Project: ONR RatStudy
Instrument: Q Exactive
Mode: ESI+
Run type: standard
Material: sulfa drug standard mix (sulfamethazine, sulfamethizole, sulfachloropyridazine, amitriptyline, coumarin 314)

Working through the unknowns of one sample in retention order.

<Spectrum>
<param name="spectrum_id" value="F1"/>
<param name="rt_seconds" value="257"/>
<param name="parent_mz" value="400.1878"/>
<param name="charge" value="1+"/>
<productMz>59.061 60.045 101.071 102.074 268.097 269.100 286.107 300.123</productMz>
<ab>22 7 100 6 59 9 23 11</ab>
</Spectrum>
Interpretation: Tentative formulas, best first: C21H26N3O5+ 0.72. If right, neutral C21H25N3O5, [M+H]+. Under C21H26N3O5+: fragments: 300.123 C17H18NO4+, 286.107 C16H16NO4+, 268.097 C16H14NO3+, 101.071 C4H9N2O+, 60.045 C2H6NO+, 59.061 C2H7N2+.

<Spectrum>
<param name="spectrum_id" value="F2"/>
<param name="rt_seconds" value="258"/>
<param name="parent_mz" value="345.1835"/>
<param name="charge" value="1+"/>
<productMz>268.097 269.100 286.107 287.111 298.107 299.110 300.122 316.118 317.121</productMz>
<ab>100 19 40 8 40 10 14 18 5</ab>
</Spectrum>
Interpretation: Ion formula probably C19H25N2O4+. A better scan would help confirm this. (p = 0.77).
Peak formulas, by exact mass: 300.122 C17H18NO4+ (loss of C2H7N); 286.107 C16H16NO4+ (loss of C3H9N); 268.097 C16H14NO3+ (loss of C3H11NO)
Ranked candidates for C19H21NO4 [M+NH4]+: CC(C)OC(=O)c1cc2cc3c4c(c2oc1=O)CCCN4CCC3: 31%; other: 69%

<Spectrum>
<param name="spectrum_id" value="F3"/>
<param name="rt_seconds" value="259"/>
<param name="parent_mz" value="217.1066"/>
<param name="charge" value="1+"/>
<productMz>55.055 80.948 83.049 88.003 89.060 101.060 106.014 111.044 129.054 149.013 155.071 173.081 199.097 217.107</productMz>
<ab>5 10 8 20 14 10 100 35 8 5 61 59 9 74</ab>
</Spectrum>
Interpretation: Composition C10H17O5+; not identified further. A better scan would help confirm this. (p = 0.96).
Peak formulas, by exact mass: 217.107 C10H17O5+ precursor; 199.097 C10H15O4+ (loss of H2O); 173.081 C8H13O4+ (loss of C2H4O); 155.071 C8H11O3+ (loss of C2H6O2); 129.054 C6H9O3+ (loss of C4H8O2); 111.044 C6H7O2+ (loss of C4H10O3); 101.060 C5H9O2+ (loss of C5H8O3); 89.060 C4H9O2+ (loss of C6H8O3); 83.049 C5H7O+ (loss of C5H10O4); 55.055 C4H7+ (loss of C6H10O5)

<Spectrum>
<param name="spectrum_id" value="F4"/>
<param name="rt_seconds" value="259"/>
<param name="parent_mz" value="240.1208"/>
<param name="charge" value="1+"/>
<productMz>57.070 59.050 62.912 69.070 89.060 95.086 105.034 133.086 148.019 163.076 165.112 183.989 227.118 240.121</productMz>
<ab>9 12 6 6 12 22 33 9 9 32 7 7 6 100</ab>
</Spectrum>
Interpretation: Tentative formulas, best first: C10H19NNaO4+ 0.09. By mass alone: 95.086 C7H11+, 89.060 C4H9O2+, 69.070 C5H9+, 59.050 C3H7O+, 57.070 C4H9+. Often a marker: 89.060 (polyethylene glycol unit); isomers are possible.

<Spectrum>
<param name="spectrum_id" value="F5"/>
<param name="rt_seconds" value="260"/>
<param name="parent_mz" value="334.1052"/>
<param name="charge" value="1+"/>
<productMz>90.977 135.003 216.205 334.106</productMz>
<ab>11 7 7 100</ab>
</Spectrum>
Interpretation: Ion formula probably C18H17NNaO4+. This ion alone may not settle the call.

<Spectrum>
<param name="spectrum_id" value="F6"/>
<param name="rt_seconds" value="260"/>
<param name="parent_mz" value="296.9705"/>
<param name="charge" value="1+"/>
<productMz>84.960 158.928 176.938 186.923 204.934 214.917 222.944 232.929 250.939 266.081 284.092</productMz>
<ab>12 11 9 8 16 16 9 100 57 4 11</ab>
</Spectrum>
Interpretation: Reads as inorganic or metal-containing ion. (p = 0.80)

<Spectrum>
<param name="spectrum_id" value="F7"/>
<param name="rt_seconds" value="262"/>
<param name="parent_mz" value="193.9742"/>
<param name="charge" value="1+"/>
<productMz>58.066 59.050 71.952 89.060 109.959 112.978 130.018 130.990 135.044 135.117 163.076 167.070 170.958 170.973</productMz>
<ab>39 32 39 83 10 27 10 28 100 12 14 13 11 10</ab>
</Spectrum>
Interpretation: Unassigned.

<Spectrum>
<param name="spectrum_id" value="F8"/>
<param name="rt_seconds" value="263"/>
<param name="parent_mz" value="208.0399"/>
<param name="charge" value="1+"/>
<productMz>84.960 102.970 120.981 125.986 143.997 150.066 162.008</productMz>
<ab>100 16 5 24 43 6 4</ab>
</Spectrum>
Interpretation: Probably not a sample metabolite as such: calcium adduct ion, CaC7H10N3O2+. (p = 0.80)

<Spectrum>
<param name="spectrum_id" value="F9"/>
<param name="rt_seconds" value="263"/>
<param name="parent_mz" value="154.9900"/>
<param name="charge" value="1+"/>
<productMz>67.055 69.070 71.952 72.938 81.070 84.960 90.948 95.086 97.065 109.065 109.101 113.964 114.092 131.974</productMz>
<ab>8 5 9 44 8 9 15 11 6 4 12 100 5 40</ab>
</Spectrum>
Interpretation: Probably not a sample metabolite as such: iron adduct ion, FeC4H7N2O+. (p = 0.96)

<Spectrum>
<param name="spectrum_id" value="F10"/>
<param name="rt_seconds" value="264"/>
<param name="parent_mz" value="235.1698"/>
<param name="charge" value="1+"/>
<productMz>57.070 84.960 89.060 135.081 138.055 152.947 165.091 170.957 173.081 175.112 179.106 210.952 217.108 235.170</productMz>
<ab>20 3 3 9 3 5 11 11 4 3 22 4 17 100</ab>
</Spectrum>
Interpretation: Likely 3,5-Ditert-butyl-4-hydroxybenzaldehyde, CC(C)(C)c1cc(C=O)cc(C(C)(C)C)c1O (C15H22O2, [M+H]+). (p = 0.74).
Peak formulas, by exact mass: 235.170 C15H23O2+ precursor; 179.106 C11H15O2+ (piece *c1cc(C=O)cc(C(C)(C)C)c1O); 175.112 C12H15O+ (loss of C3H8O); 165.091 C10H13O2+ (loss of C5H10); 135.081 C9H11O+ (loss of C6H12O); 57.070 C4H9+ (piece *C(C)(C)C)
Ranked candidates for C15H22O2 [M+H]+: 3,5-Ditert-butyl-4-hydroxybenzaldehyde, CC(C)(C)c1cc(C=O)cc(C(C)(C)C)c1O: 74%; 3,5-Di-tert-butylsalicylaldehyde, CC(C)(C)c1cc(C=O)c(O)c(C(C)(C)C)c1: 10%; other: 16%

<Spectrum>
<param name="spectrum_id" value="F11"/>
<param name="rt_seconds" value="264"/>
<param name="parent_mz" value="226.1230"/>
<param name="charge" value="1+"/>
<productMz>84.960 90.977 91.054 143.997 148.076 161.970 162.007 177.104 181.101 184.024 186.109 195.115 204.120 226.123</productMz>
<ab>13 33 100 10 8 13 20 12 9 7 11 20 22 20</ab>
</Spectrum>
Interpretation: Composition C15H16NO+; not identified further. Some main peaks are unassigned, so the spectrum may be mixed.

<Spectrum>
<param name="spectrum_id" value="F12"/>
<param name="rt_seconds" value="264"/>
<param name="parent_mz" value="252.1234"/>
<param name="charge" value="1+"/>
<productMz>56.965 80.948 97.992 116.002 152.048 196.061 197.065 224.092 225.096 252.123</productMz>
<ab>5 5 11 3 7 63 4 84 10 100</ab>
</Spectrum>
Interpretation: Likely CCOC(=O)c1cc(C(=O)OCC)c(C)nc1C (C13H17NO4, [M+H]+). Likely class: Pyridines and derivatives. (p = 0.71).
Peak formulas, by exact mass: 252.123 C13H18NO4+ precursor; 224.092 C11H14NO4+ (loss of C2H4); 196.061 C9H10NO4+ (loss of C4H8)
Ranked candidates for C13H17NO4 [M+H]+: CCOC(=O)c1cc(C(=O)OCC)c(C)nc1C: 71%; diethyl 2-ethylpyridine-3,5-dicarboxylate, CCOC(=O)c1cnc(CC)c(C(=O)OCC)c1: 8%; other: 21%

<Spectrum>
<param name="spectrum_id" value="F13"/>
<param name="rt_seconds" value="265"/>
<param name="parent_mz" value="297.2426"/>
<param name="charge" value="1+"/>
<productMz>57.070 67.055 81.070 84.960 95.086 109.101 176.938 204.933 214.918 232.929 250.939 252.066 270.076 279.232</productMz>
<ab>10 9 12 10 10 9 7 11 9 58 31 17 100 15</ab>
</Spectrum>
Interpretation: Composition C18H33O3+; not identified further. Some main peaks are unassigned, so the spectrum may be mixed.

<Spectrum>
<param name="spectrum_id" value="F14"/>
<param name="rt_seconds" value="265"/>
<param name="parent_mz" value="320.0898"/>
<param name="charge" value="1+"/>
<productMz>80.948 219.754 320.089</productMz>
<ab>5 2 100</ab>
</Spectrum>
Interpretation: Ion formula probably C17H15NNaO4+. This ion alone may not settle the call.

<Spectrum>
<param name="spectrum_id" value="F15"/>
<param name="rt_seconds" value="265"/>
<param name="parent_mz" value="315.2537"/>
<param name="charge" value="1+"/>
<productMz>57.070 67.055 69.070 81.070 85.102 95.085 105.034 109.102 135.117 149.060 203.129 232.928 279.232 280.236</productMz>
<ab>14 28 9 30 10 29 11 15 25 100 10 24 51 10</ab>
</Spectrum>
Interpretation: Ion C18H35O4+, likely [M+H]+ of C18H34O4; structure open. (p = 0.70).
Peak formulas, by exact mass: 279.232 C18H31O2+ (loss of 2 H2O); 203.129 C10H19O4+ (loss of C8H16); 135.117 C10H15+ (loss of C8H20O4); 109.102 C8H13+; 105.034 C7H5O+; 95.085 C7H11+; 85.102 C6H13+; 81.070 C6H9+; 69.070 C5H9+; 67.055 C5H7+; 57.070 C4H9+
